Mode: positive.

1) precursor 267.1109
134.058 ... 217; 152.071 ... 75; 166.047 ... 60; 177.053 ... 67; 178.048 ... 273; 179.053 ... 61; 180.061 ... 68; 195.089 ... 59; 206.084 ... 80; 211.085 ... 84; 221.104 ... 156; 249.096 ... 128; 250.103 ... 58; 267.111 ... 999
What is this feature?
The ion at 134.058 would be the monomer if this is a proton-bound dimer. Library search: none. No formula scored well. Neutral losses: CH2O2 to 221.104. Observed at 3.4 min.

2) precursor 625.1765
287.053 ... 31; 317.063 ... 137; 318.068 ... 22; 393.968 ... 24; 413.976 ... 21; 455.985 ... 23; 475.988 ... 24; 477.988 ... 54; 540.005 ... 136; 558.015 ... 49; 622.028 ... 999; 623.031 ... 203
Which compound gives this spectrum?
The ion is C28H33O16+. Some main peaks are unassigned, so the spectrum may be mixed. Observed at 4.0 min.

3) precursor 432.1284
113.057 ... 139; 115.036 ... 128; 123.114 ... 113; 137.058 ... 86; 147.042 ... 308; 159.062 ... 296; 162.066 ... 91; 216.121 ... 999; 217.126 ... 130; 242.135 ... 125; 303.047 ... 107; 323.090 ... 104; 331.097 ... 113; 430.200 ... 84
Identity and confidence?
Best ion formula, uncertain: C21H22NO9+. A better scan would help confirm this. Observed at 3.9 min.

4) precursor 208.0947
91.052 ... 62 <C7H7+ benzyl/tropylium>; 93.067 ... 83 <C7H9+>; 95.082 ... 203; 103.052 ... 154 <C8H7+>; 105.067 ... 82; 106.074 ... 46; 107.085 ... 52 <C8H11+>; 119.082 ... 75 <C9H11+ (loss of C2H3NO3)>; 120.078 ... 999 <C8H10N+ phenylalanine immonium>; 121.081 ... 73; 123.078 ... 76 <C8H11O+ (loss of C3H3NO2)>; 133.095 ... 49; 147.079 ... 46 <C10H11O+ (loss of CH3NO2)>; 149.093 ... 62
Best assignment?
[M+H]+ of C11H13NO3, probably N-acetylphenylalanine, CC(=O)NC(Cc1ccccc1)C(=O)O. Class: Carboxylic acids and derivatives. A better scan would help confirm this. Estimated probability 0.75. Observed at 3.4 min.
Chance of each structure for C11H13NO3 [M+H]+: 0.75 N-acetylphenylalanine, CC(=O)NC(Cc1ccccc1)C(=O)O; 0.25 not listed

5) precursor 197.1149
91.052 ... 351 <C7H7+>; 93.068 ... 105 <C7H9+>; 105.068 ... 602 <C8H9+ (loss of C3H8O3)>; 107.083 ... 397 <C8H11+ (loss of C3H6O3)>; 109.099 ... 72 <C8H13+ (loss of C3H4O3)>; 117.068 ... 76 <C9H9+ (loss of C2H8O3)>; 119.083 ... 125 <C9H11+ (loss of C2H6O3)>; 131.083 ... 109 <C10H11+ (loss of CH6O3)>; 133.099 ... 999 <C10H13+ (loss of CH2O2 + H2O)>; 134.103 ... 94; 135.114 ... 125 <C10H15+ (loss of CH2O3)>; 146.070 ... 87; 161.094 ... 258 <C11H13O+ (loss of 2 H2O)>; 179.104 ... 306 <C11H15O2+ (loss of H2O)>
Identity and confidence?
[M+H]+ of C11H16O3, probably Loliolide, CC1(C)CC(O)CC2(C)OC(=O)C=C12. Estimated probability 0.88. Observed at 3.7 min.
Chance of each structure for C11H16O3 [M+H]+: 0.88 Loliolide, CC1(C)CC(O)CC2(C)OC(=O)C=C12; 0.12 not listed

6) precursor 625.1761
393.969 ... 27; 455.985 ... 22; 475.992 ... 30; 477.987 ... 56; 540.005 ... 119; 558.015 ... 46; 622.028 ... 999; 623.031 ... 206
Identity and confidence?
The ion is C28H33O16+. Some main peaks are unassigned, so the spectrum may be mixed. Observed at 3.5 min.

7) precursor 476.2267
145.026 ... 57 <C9H5O2+>; 177.052 ... 109 <C10H9O3+>; 206.056 ... 26; 221.078 ... 999 <C12H13O4+>; 222.082 ... 156; 417.153 ... 40
Annotation?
Best ion formula, uncertain: C25H34NO8+. Estimated probability 0.62. Observed at 3.4 min.

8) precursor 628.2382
106.025 ... 30; 124.037 ... 81 <C6H6NO2+>; 131.046 ... 44; 137.057 ... 614 <C8H9O2+>; 138.061 ... 49; 163.073 ... 270 <C10H11O2+>; 164.076 ... 45; 175.073 ... 999 <C11H11O2+>; 176.076 ... 113; 201.089 ... 29; 250.067 ... 35; 268.079 ... 117 <C12H14NO6+>; 325.140 ... 87 <C20H21O4+>; 343.152 ... 49 <C20H23O5+>
Annotation?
Ion C32H38NO12+, likely [M+H]+ of C32H37NO12; structure open. Estimated probability 0.70. Observed at 3.9 min.

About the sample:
Source given for the study: food metagenome
MS platform: maXis
Run details: material: paprika_ground; food category: food_source_plant; setting: solid material, frozen; extract: ethanol-water (19:1); method: C18 reverse phase UHPLC, ESI positive, Bruker maXis impact HD
Project: GFOP - Food - Beverage - Data set 1
Keywords: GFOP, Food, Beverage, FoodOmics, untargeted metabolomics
